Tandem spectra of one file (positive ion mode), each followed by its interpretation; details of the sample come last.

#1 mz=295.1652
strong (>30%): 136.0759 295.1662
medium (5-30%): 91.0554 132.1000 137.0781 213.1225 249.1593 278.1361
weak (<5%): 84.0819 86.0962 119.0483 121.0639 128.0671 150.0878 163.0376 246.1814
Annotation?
Likely H-Tyr-Leu-OH, CC(C)CC(NC(=O)C(N)Cc1ccc(O)cc1)C(=O)O or a close isomer (C15H22N2O4, [M+H]+). Likely class: Carboxylic acids and derivatives. It comes off at 113 s.
Possible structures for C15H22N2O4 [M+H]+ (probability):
- H-Tyr-Leu-OH, CC(C)CC(NC(=O)C(N)Cc1ccc(O)cc1)C(=O)O: 0.38
- H-Tyr-Ile-OH, CCC(C)C(NC(=O)C(N)Cc1ccc(O)cc1)C(=O)O: 0.09
- something else: 0.53
Annotated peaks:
- m/z 295.1662 C15H23N2O4+ precursor
- m/z 278.1361 C15H20NO4+ (loss of NH3)
- m/z 249.1593 C14H21N2O2+ (loss of CH2O2)
- m/z 213.1225 C10H17N2O3+ (loss of C5H6O)
- m/z 136.0759 C8H10NO+
- m/z 121.0639 C8H9O+
- m/z 119.0483 C8H7O+
- m/z 86.0962 C5H12N+

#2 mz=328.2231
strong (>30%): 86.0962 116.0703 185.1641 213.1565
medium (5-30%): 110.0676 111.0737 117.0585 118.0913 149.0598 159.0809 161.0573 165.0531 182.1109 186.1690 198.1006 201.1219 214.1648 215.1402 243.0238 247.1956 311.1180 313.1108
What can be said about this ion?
C16H30N3O4+; most likely C16H29N3O4 as [M+H]+. No structure assigned. Likely class: Carboxylic acids and derivatives. It comes off at 114 s.
Possible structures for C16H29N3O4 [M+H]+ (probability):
- Leu-Val-Pro, CC(C)CC(N)C(=O)NC(C(=O)N1CCCC1C(=O)O)C(C)C: 0.21
- Ile-Val-Pro, CCC(C)C(N)C(=O)NC(C(=O)N1CCCC1C(=O)O)C(C)C: 0.17
- Val-Leu-Pro, CC(C)CC(NC(=O)C(N)C(C)C)C(=O)N1CCCC1C(=O)O: 0.11
- Val-Ile-Pro, CCC(C)C(NC(=O)C(N)C(C)C)C(=O)N1CCCC1C(=O)O: 0.10
- something else: 0.41
Annotated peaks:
- m/z 215.1402 C13H17N3+•
- m/z 201.1219 C9H17N2O3+
- m/z 185.1641 C10H21N2O+
- m/z 165.0531 C9H9O3+
- m/z 159.0809 C11H11O+
- m/z 149.0598 C9H9O2+
- m/z 116.0703 C5H10NO2+
- m/z 86.0962 C5H12N+

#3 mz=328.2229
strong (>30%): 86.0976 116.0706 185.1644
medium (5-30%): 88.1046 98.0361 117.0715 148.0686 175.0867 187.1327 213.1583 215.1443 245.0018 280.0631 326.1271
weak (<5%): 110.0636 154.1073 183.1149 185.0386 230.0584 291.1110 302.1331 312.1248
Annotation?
C16H30N3O4+; most likely C16H29N3O4 as [M+H]+. No structure assigned. This scan alone may not settle the call. It comes off at 114 s.
Possible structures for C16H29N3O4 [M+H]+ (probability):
- Ile-Val-Pro, CCC(C)C(N)C(=O)NC(C(=O)N1CCCC1C(=O)O)C(C)C: 0.26
- Leu-Val-Pro, CC(C)CC(N)C(=O)NC(C(=O)N1CCCC1C(=O)O)C(C)C: 0.16
- Val-Ile-Pro, CCC(C)C(NC(=O)C(N)C(C)C)C(=O)N1CCCC1C(=O)O: 0.14
- Val-Leu-Pro, CC(C)CC(NC(=O)C(N)C(C)C)C(=O)N1CCCC1C(=O)O: 0.09
- something else: 0.35
Annotated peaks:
- m/z 213.1583 C11H21N2O2+
- m/z 187.1327 C10H19O3+
- m/z 185.1644 C10H21N2O+
- m/z 183.1149 C14H15+
- m/z 175.0867 C10H11N2O+
- m/z 116.0706 C5H10NO2+

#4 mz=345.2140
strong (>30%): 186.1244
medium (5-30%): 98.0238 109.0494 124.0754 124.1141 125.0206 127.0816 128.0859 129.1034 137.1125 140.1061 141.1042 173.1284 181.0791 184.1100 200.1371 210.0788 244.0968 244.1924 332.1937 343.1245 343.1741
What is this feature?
Fragments with one fitting formula: 98.0238 C4H4NO2+. It comes off at 116 s.

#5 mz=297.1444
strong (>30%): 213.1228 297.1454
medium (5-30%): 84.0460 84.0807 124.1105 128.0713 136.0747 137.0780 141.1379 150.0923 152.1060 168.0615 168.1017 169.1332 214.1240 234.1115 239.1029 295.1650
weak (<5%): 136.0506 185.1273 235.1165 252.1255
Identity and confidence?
Fragments with one fitting formula: 141.1379 C8H17N2+, 128.0713 C6H10NO2+, 84.0807 C5H10N+. Possible markers: 84.0807 (lysine or pipecolate immonium). Formula candidates: C14H21N2O5+, score 0.38. It comes off at 118 s.

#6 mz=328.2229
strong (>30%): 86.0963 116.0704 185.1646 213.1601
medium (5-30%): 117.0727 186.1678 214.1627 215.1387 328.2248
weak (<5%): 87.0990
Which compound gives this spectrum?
Tentatively Ile-Val-Pro, CCC(C)C(N)C(=O)NC(C(=O)N1CCCC1C(=O)O)C(C)C or a related isomer (C16H29N3O4, [M+H]+). Likely class: Carboxylic acids and derivatives. It comes off at 119 s.
Possible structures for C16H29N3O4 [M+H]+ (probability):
- Val-Leu-Pro, CC(C)CC(NC(=O)C(N)C(C)C)C(=O)N1CCCC1C(=O)O: 0.29
- Val-Ile-Pro, CCC(C)C(NC(=O)C(N)C(C)C)C(=O)N1CCCC1C(=O)O: 0.14
- Ile-Val-Pro, CCC(C)C(N)C(=O)NC(C(=O)N1CCCC1C(=O)O)C(C)C: 0.06
- Leu-Val-Pro, CC(C)CC(N)C(=O)NC(C(=O)N1CCCC1C(=O)O)C(C)C: 0.05
- something else: 0.46
Annotated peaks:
- m/z 328.2248 C16H30N3O4+ precursor
- m/z 215.1387 C10H19N2O3+
- m/z 213.1601 C11H21N2O2+
- m/z 185.1646 C10H21N2O+
- m/z 116.0704 C5H10NO2+
- m/z 86.0963 C5H12N+

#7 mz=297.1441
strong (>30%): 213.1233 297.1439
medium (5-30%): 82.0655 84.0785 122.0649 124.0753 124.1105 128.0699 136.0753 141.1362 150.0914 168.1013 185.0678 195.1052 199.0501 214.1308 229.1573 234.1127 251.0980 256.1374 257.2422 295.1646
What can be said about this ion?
Tentative composition C14H21N2O5+. It comes off at 119 s.
Annotated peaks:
- m/z 297.1439 C14H21N2O5+ precursor
- m/z 234.1127 C13H16NO3+ (loss of CH5NO2)
- m/z 213.1233 C10H17N2O3+ (loss of C4H4O2)
- m/z 199.0501 C11H7N2O2+ (loss of C3H14O3)
- m/z 168.1013 C9H14NO2+
- m/z 150.0914 C9H12NO+
- m/z 136.0753 C8H10NO+
- m/z 128.0699 C6H10NO2+
- m/z 124.0753 C7H10NO+
- m/z 82.0655 C5H8N+

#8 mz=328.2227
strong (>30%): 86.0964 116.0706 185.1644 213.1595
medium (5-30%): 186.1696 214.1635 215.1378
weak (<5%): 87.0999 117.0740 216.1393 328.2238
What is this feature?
Tentatively Ile-Val-Pro, CCC(C)C(N)C(=O)NC(C(=O)N1CCCC1C(=O)O)C(C)C or a related isomer (C16H29N3O4, [M+H]+). Likely class: Carboxylic acids and derivatives. It comes off at 120 s.
Possible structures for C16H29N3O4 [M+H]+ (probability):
- Val-Leu-Pro, CC(C)CC(NC(=O)C(N)C(C)C)C(=O)N1CCCC1C(=O)O: 0.29
- Val-Ile-Pro, CCC(C)C(NC(=O)C(N)C(C)C)C(=O)N1CCCC1C(=O)O: 0.14
- Ile-Val-Pro, CCC(C)C(N)C(=O)NC(C(=O)N1CCCC1C(=O)O)C(C)C: 0.06
- Leu-Val-Pro, CC(C)CC(N)C(=O)NC(C(=O)N1CCCC1C(=O)O)C(C)C: 0.05
- something else: 0.46
Annotated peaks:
- m/z 328.2238 C16H30N3O4+ precursor
- m/z 215.1378 C10H19N2O3+
- m/z 213.1595 C11H21N2O2+
- m/z 185.1644 C10H21N2O+
- m/z 116.0706 C5H10NO2+
- m/z 86.0964 C5H12N+

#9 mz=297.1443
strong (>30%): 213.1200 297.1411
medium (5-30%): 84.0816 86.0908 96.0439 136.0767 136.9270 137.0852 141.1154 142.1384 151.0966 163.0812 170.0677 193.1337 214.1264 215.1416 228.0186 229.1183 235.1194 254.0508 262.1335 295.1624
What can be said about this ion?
Fragments with one fitting formula: 84.0816 C5H10N+. Possible markers: 84.0816 (lysine or pipecolate immonium). It comes off at 120 s.

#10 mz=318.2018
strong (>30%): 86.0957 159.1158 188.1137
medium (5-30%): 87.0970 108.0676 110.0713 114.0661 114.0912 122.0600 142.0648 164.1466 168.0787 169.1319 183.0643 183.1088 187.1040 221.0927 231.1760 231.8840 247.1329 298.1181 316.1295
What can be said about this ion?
Tentative composition C14H28N3O5+. It comes off at 120 s.
Possible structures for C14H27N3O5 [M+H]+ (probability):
- Ser-Val-Leu, CC(C)CC(NC(=O)C(NC(=O)C(N)CO)C(C)C)C(=O)O: 0.14
- Leu-Ser-Val, CC(C)CC(N)C(=O)NC(CO)C(=O)NC(C(=O)O)C(C)C: 0.04
- Ser-Val-Ile, CCC(C)C(NC(=O)C(NC(=O)C(N)CO)C(C)C)C(=O)O: 0.04
- something else: 0.78
Annotated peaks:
- m/z 169.1319 C9H17N2O+
- m/z 168.0787 C9H12O3+•
- m/z 159.1158 C12H15+
- m/z 142.0648 C10H8N+
- m/z 122.0600 C7H8NO+
- m/z 114.0912 C6H12NO+
- m/z 114.0661 C4H8N3O+
- m/z 110.0713 C5H8N3+
- m/z 108.0676 C6H8N2+•
- m/z 86.0957 C5H12N+

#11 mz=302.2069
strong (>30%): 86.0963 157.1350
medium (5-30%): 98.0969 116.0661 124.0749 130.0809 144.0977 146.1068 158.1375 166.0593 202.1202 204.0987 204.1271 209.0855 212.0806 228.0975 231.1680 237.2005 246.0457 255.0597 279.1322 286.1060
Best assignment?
Tentative composition C14H28N3O4+. It comes off at 121 s.

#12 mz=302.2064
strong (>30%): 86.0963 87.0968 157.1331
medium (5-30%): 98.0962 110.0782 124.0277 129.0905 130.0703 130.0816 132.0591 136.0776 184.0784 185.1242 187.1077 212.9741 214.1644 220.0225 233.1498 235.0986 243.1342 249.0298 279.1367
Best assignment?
Tentative composition C14H28N3O4+. This scan alone may not settle the call. It comes off at 122 s.

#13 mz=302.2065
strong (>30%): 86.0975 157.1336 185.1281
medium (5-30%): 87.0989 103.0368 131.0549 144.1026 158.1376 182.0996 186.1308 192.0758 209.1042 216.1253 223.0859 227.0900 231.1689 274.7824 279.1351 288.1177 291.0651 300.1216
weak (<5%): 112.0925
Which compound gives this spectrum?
C14H28N3O4+; most likely C14H27N3O4 as [M+H]+. No structure assigned. It comes off at 122 s.
Possible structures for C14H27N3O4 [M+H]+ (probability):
- Leu-Ala-Val, CC(C)CC(N)C(=O)NC(C)C(=O)NC(C(=O)O)C(C)C: 0.08
- Ala-Leu-Val, CC(C)CC(NC(=O)C(C)N)C(=O)NC(C(=O)O)C(C)C: 0.07
- Ile-Ala-Val, CCC(C)C(N)C(=O)NC(C)C(=O)NC(C(=O)O)C(C)C: 0.07
- Ala-Ile-Val, CCC(C)C(NC(=O)C(C)N)C(=O)NC(C(=O)O)C(C)C: 0.07
- something else: 0.71
Annotated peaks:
- m/z 231.1689 C11H23N2O3+ (loss of C3H5NO)
- m/z 209.1042 C11H15NO3+•
- m/z 185.1281 C9H17N2O2+
- m/z 157.1336 C8H17N2O+
- m/z 144.1026 C7H14NO2+

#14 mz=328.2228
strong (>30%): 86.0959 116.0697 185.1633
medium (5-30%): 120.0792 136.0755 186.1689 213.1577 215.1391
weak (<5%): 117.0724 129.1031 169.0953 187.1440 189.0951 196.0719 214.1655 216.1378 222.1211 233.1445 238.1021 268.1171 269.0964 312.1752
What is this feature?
Tentatively Leu-Val-Pro, CC(C)CC(N)C(=O)NC(C(=O)N1CCCC1C(=O)O)C(C)C or a related isomer (C16H29N3O4, [M+H]+). Likely class: Carboxylic acids and derivatives. It comes off at 123 s.
Possible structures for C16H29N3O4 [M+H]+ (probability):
- Ile-Val-Pro, CCC(C)C(N)C(=O)NC(C(=O)N1CCCC1C(=O)O)C(C)C: 0.10
- Val-Ile-Pro, CCC(C)C(NC(=O)C(N)C(C)C)C(=O)N1CCCC1C(=O)O: 0.08
- Leu-Val-Pro, CC(C)CC(N)C(=O)NC(C(=O)N1CCCC1C(=O)O)C(C)C: 0.06
- Val-Leu-Pro, CC(C)CC(NC(=O)C(N)C(C)C)C(=O)N1CCCC1C(=O)O: 0.04
- something else: 0.72
Annotated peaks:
- m/z 215.1391 C10H19N2O3+
- m/z 213.1577 C11H21N2O2+
- m/z 185.1633 C10H21N2O+
- m/z 136.0755 C8H10NO+
- m/z 116.0697 C5H10NO2+
- m/z 86.0959 C5H12N+

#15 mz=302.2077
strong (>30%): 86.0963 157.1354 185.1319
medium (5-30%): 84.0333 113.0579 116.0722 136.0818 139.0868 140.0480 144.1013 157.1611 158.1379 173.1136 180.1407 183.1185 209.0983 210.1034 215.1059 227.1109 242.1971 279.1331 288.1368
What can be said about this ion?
Tentative composition C14H28N3O4+. This scan alone may not settle the call. Some main peaks are unassigned, so the spectrum may be mixed. It comes off at 123 s.

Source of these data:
Organism or sample type: Homo sapiens
MS platform: maXis
Study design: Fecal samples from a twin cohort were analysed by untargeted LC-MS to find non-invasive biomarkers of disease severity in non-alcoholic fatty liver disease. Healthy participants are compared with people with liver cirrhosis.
Material: feces
Method: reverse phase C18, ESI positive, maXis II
Clinical group: healthy
Extract: methanol-water (1:1)
Title: twin study
Tags: fecal, NAFLD, twins
Accession: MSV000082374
